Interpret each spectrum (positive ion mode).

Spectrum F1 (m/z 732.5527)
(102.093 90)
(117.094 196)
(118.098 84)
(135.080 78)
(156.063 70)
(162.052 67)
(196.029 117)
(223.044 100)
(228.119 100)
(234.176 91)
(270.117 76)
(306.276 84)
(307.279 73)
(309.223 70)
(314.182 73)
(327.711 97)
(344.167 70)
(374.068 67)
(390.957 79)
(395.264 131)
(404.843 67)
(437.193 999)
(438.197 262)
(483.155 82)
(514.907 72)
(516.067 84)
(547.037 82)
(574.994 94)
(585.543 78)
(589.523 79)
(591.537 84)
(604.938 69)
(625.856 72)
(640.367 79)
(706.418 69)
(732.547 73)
Ion formula probably C40H79NO8P+. Much of the strong signal is not assigned to this ion. Retention time: 6.2 min.

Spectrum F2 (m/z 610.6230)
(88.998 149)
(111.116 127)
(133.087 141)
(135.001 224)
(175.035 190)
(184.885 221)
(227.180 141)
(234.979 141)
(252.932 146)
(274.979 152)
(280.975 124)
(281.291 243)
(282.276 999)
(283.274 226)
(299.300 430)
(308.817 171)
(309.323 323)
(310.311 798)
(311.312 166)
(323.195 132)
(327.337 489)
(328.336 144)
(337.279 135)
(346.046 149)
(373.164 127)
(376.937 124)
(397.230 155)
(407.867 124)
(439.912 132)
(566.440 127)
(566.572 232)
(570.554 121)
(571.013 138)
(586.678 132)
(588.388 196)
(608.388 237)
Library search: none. Candidate ion formulas, none certain: C38H80N3O2+ (score 0.13, explains 40%). Fragments with one fitting formula: 111.116 C8H15+. Retention time: 10.8 min.

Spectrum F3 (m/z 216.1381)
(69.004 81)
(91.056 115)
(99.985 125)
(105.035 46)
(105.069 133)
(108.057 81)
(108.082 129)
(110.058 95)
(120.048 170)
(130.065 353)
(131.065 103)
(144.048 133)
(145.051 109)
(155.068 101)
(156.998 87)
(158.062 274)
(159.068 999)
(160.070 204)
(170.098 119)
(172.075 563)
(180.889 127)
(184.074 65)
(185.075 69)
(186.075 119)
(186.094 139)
Likely formula C14H17NO ([M+H]+, ion C14H18NO+). A better scan would help confirm this. Retention time: 4.6 min.
Chance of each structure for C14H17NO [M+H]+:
- Pseudane V, CCCCCc1cc(=O)c2ccccc2[nH]1: 0.19
- 2-isopentylquinoline-4-one, CC(C)CCc1cc(=O)c2ccccc2[nH]1: 0.04
- other: 0.77

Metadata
Species named by the depositors: Homo sapiens
MS platform: maXis
Preparation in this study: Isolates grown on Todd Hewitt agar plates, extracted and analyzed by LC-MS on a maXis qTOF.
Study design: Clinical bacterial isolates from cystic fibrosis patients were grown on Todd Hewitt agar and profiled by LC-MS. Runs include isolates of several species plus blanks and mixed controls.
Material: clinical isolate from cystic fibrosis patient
Medium: Todd Hewitt agar
Project: CF Strains Todd Hewitt Agar
